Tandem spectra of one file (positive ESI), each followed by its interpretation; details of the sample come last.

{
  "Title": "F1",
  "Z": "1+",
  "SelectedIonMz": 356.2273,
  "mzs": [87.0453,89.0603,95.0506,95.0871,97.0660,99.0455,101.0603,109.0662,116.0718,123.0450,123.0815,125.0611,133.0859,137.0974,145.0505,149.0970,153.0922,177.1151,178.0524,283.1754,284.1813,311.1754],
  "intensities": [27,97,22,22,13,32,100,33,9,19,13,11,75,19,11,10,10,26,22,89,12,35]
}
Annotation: Tentative composition C15H34NO8+. This scan alone may not settle the call. Estimated probability 0.81. Observed at 121 s.
Fragment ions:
  89.0603 = C4H9O2+
  101.0603 = C5H9O2+
  123.0450 = C7H7O2+
  123.0815 = C8H11O+
  145.0505 = C6H9O4+
  149.0970 = C10H13O+
  153.0922 = C9H13O2+
  177.1151 = C11H15NO+•
  283.1754 = C12H27O7+ (C3H7NO lost)

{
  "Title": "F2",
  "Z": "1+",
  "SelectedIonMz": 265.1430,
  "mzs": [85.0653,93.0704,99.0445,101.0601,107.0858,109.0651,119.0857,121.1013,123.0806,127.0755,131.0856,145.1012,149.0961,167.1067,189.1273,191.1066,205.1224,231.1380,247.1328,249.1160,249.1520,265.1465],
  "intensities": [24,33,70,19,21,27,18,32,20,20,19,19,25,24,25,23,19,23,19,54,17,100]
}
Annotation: Neutral losses: H2O to 247.1328, C2H4O2 to 205.1224, C6H10O4 to 119.0857. Low-mass fragments fit 145.1012 C11H13+, 131.0856 C10H11+, 127.0755 C7H11O2+, 123.0806 C8H11O+, 121.1013 C9H13+, 119.0857 C9H11+, 109.0651 C7H9O+, 107.0858 C8H11+, 101.0601 C5H9O2+, 99.0445 C5H7O2+, 93.0704 C7H9+, 85.0653 C5H9O+. Observed at 148 s.

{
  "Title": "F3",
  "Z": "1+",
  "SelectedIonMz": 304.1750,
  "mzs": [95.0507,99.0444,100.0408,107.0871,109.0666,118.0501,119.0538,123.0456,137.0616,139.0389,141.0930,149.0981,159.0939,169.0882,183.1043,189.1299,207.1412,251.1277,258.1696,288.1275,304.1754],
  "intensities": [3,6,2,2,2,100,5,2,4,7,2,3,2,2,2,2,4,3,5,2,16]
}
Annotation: Tentative composition C14H26NO6+. Estimated probability 0.71. Observed at 120 s.
Fragment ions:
  99.0444 = C5H7O2+
  118.0501 = C4H8NO3+
  139.0389 = C7H7O3+
  258.1696 = C13H24NO4+ (CH2O2 lost)
  304.1754 = C14H26NO6+ (precursor)

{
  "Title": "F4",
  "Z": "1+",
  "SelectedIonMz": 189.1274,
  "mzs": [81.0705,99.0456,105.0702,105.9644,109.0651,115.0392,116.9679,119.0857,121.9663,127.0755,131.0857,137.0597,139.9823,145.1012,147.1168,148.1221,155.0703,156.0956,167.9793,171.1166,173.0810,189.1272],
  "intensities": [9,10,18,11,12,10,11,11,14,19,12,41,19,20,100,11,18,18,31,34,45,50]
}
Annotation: Tentative composition C13H17O+. Observed at 73 s.

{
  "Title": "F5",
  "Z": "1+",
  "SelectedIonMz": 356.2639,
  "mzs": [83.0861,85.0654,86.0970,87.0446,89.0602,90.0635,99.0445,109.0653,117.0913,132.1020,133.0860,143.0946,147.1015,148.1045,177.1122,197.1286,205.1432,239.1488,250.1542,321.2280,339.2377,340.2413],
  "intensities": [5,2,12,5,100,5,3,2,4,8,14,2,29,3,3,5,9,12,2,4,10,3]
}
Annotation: Tentatively OCCOCCOCCCCOCCCCOCCOCCO or a related isomer (C16H34O7, [M+NH4]+). Estimated probability 0.50. Observed at 165 s.
Fragment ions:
  83.0861 = C6H11+
  87.0446 = C4H7O2+
  89.0602 = C4H9O2+
  147.1015 = C7H15O3+
  239.1488 = C10H23O6+
  339.2377 = C16H35O7+ (NH3 lost)

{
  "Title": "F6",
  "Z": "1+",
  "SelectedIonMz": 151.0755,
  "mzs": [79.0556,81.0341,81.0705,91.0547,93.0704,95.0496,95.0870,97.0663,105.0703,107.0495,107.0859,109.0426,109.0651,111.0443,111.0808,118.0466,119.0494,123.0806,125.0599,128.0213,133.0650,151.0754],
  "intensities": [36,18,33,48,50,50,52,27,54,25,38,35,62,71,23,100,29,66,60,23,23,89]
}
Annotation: Ion formula C9H11O2+; adduct and structure open. Estimated probability 0.99. Observed at 62 s.
Fragment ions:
  81.0341 = C5H5O+ (C4H6O lost)
  81.0705 = C6H9+ (C3H2O2 lost)
  91.0547 = C7H7+ (C2H4O2 lost)
  93.0704 = C7H9+ (C2H2O2 lost)
  95.0496 = C6H7O+ (C3H4O lost)
  105.0703 = C8H9+ (CH2O2 lost)
  107.0495 = C7H7O+ (C2H4O lost)
  107.0859 = C8H11+ (CO2 lost)
  109.0651 = C7H9O+ (C2H2O lost)
  111.0443 = C6H7O2+ (C3H4 lost)
  123.0806 = C8H11O+ (CO lost)
  125.0599 = C7H9O2+ (C2H2 lost)
  133.0650 = C9H9O+ (H2O lost)
  151.0754 = C9H11O2+ (precursor)

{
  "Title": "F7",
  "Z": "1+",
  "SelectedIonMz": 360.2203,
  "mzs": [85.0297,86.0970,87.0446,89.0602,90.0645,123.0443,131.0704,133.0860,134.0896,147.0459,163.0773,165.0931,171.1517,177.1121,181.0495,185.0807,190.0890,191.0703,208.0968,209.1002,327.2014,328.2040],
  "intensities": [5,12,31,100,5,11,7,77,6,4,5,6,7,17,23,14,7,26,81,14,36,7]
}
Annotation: Low-mass fragments fit 131.0704 C6H11O3+, 123.0443 C7H7O2+, 89.0602 C4H9O2+, 87.0446 C4H7O2+, 86.0970 C5H12N+. Commonly read as 89.0602 (polyethylene glycol unit), though other structures fit. Formula candidates: C18H34NO4S+ 0.49. Observed at 112 s.

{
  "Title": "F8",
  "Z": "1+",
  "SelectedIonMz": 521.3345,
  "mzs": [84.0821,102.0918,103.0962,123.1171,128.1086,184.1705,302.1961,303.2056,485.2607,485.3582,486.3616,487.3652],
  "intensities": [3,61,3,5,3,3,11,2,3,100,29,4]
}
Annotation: Neutral losses: HCl to 485.3582. Low-mass fragments fit 102.0918 C5H12NO+. Observed at 91 s.

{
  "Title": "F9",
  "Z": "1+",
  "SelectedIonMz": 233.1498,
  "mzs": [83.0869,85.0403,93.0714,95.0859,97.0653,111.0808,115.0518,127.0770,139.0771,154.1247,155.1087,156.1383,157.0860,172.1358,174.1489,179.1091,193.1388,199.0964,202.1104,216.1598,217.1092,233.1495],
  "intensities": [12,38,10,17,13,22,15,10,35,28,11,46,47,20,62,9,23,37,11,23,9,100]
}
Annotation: Ion formula C10H21N2O4+; adduct and structure open. This scan alone may not settle the call. Observed at 105 s.

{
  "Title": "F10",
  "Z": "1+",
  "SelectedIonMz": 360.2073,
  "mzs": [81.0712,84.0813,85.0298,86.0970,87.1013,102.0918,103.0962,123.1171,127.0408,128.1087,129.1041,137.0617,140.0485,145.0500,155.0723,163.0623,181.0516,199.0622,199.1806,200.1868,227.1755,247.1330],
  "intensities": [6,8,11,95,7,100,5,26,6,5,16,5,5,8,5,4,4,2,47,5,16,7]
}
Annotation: Low-mass fragments fit 145.0500 C6H9O4+, 123.1171 C9H15+, 102.0918 C5H12NO+, 86.0970 C5H12N+, 84.0813 C5H10N+. Commonly read as 86.0970 (leucine or isoleucine immonium), though other structures fit. Observed at 85 s.

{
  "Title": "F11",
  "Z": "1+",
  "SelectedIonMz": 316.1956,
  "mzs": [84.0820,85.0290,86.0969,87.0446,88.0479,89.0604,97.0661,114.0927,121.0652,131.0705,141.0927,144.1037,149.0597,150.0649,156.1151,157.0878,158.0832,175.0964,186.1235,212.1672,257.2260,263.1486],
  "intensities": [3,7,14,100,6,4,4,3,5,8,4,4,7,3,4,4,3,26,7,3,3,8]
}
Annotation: Low-mass fragments fit 131.0705 C6H11O3+, 87.0446 C4H7O2+, 86.0969 C5H12N+, 85.0290 C4H5O2+. Observed at 75 s.

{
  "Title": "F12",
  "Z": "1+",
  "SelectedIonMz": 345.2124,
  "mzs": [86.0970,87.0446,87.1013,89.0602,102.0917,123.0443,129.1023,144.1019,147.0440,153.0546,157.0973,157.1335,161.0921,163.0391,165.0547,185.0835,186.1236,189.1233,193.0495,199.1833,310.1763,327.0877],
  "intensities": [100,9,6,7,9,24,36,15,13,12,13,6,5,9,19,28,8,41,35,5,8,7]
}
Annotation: Low-mass fragments fit 161.0921 C6H13N2O3+, 157.0973 C7H13N2O2+, 144.1019 C7H14NO2+, 129.1023 C6H13N2O+, 123.0443 C7H7O2+, 102.0917 C5H12NO+, 89.0602 C4H9O2+, 87.0446 C4H7O2+, 86.0970 C5H12N+. Commonly read as 86.0970 (leucine or isoleucine immonium), though other structures fit. Formula candidates: C15H29N4O5+ 0.09. Observed at 102 s.

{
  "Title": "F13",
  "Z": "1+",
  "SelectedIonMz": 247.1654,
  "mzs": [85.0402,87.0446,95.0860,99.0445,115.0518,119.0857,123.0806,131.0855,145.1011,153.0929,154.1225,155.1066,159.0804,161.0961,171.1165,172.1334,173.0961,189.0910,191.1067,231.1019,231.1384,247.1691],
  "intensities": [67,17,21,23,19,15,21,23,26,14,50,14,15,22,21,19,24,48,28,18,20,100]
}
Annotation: Neutral losses: C2H5NO2 to 172.1334. Low-mass fragments fit 172.1334 C9H18NO2+, 123.0806 C8H11O+, 99.0445 C5H7O2+, 95.0860 C7H11+, 87.0446 C4H7O2+, 85.0402 C3H5N2O+. Observed at 133 s.

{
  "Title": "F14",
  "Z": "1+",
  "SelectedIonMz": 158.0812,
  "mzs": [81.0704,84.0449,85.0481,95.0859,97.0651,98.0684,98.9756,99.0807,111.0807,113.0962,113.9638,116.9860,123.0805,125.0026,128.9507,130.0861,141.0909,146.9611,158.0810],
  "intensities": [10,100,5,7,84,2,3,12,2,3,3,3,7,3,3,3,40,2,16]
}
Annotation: Likely formula C7H11NO3 ([M+H]+, ion C7H12NO3+). Estimated probability 0.81. Observed at 72 s.
Fragment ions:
  81.0704 = C6H9+ (CH3NO3 lost)
  84.0449 = C4H6NO+ (C3H6O2 lost)
  97.0651 = C6H9O+ (CH3NO2 lost)
  99.0807 = C6H11O+ (CHNO2 lost)
  158.0810 = C7H12NO3+ (precursor)

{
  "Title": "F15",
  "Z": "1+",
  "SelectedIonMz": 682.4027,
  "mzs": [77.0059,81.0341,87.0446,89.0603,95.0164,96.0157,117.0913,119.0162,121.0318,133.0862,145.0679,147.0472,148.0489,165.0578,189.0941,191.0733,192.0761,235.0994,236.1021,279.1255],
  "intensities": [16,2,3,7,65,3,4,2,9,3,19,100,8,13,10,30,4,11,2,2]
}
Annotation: Tentative composition C29H62NO16+. What was isolated is the M+2 isotope of that ion. Observed at 166 s.

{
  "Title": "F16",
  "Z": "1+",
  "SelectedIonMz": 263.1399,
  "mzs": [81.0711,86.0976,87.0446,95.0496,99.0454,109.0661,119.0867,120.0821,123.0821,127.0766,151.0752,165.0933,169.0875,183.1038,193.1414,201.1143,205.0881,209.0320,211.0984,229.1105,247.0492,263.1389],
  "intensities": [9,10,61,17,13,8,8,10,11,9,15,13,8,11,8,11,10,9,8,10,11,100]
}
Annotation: Tentative composition C14H19N2O3+. This scan alone may not settle the call. Estimated probability 0.78. Observed at 86 s.
Fragment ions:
  87.0446 = C4H7O2+
  95.0496 = C6H7O+
  119.0867 = C9H11+
  151.0752 = C9H11O2+
  183.1038 = C13H13N+•
  201.1143 = C13H15NO+•
  229.1105 = C14H15NO2+•
  263.1389 = C14H19N2O3+ (precursor)

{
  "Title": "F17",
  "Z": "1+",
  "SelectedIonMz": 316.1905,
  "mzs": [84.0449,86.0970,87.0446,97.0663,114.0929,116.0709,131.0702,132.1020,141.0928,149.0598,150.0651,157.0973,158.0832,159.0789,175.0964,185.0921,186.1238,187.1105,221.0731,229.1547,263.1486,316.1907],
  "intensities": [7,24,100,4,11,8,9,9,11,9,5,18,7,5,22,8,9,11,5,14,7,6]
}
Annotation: Tentative composition C19H26NO3+. Estimated probability 0.84. Observed at 69 s.
Fragment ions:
  84.0449 = C4H6NO+
  86.0970 = C5H12N+
  87.0446 = C4H7O2+
  116.0709 = C5H10NO2+
  131.0702 = C6H11O3+
  132.1020 = C6H14NO2+
  149.0598 = C9H9O2+
  316.1907 = C19H26NO3+ (precursor)

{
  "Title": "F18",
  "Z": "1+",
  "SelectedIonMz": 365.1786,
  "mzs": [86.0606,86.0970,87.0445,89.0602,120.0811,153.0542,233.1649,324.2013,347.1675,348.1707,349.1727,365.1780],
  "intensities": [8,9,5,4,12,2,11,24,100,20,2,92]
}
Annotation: Low-mass fragments fit 120.0811 C8H10N+, 87.0445 C4H7O2+, 86.0970 C5H12N+, 86.0606 C4H8NO+. Observed at 103 s.

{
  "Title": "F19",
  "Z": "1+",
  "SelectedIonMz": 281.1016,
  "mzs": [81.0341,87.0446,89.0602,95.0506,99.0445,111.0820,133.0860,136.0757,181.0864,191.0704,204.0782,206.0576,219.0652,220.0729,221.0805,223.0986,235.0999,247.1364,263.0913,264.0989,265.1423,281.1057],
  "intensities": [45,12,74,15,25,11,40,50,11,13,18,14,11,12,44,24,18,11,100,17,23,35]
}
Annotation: Likely formula C14H16O6 ([M+H]+, ion C14H17O6+). Estimated probability 0.81. Observed at 108 s.
Fragment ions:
  81.0341 = C5H5O+
  87.0446 = C4H7O2+
  89.0602 = C4H9O2+
  99.0445 = C5H7O2+
  181.0864 = C10H13O3+
  191.0704 = C11H11O3+ (C3H6O3 lost)
  204.0782 = C12H12O3+•
  206.0576 = C11H10O4+•
  219.0652 = C12H11O4+ (C2H6O2 lost)
  220.0729 = C12H12O4+•
  221.0805 = C12H13O4+ (C2H4O2 lost)
  263.0913 = C14H15O5+ (H2O lost)
  264.0989 = C14H16O5+•
  281.1057 = C14H17O6+ (precursor)

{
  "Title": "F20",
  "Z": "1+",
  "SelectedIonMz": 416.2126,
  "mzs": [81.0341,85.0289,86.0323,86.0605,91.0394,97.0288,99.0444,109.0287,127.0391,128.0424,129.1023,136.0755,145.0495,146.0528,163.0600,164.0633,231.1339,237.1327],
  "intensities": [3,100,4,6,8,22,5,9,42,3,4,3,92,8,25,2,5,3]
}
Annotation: Tentatively CCCCOC1OC(CO)C(OC2OC(CO)C(O)C(O)C2O)C(O)C1O or a related isomer (C16H30O11, [M+NH4]+). Estimated probability 0.52. Observed at 87 s.
Ranked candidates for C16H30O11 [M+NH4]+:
  CCCCOC1OC(CO)C(OC2OC(CO)C(O)C(O)C2O)C(O)C1O: 34%
  none of these: 66%
Fragment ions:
  85.0289 = C4H5O2+
  91.0394 = C3H7O3+
  97.0288 = C5H5O2+
  99.0444 = C5H7O2+
  109.0287 = C6H5O2+
  127.0391 = C6H7O3+
  145.0495 = C6H9O4+
  163.0600 = C6H11O5+

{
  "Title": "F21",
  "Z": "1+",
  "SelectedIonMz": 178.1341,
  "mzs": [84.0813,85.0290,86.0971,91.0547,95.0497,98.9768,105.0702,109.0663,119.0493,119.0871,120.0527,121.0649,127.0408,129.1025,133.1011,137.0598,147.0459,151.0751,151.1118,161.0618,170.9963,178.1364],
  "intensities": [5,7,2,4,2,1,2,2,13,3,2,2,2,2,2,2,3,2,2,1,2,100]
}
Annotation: Low-mass fragments fit 151.1118 C10H15O+, 121.0649 C8H9O+, 105.0702 C8H9+, 91.0547 C7H7+, 86.0971 C5H12N+, 84.0813 C5H10N+. Commonly read as 91.0547 (benzyl or tropylium), 86.0971 (leucine or isoleucine immonium), 84.0813 (lysine or pipecolate immonium), though other structures fit. Observed at 79 s.

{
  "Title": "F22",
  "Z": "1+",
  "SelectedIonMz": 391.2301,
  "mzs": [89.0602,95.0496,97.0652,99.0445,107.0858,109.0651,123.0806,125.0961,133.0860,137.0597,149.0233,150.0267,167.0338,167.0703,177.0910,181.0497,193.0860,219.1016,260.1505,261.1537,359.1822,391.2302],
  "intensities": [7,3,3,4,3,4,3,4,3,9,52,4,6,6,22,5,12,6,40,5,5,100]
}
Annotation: Tentative composition C17H36NaO8+. Another ion of the same compound would help confirm this. Observed at 157 s.

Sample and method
Source given for the study: environmental samples
Instrument: Q-Exactive
Preparation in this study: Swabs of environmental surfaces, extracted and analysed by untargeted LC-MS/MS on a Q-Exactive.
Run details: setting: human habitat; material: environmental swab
Data set: MS Human Habitat Group 2
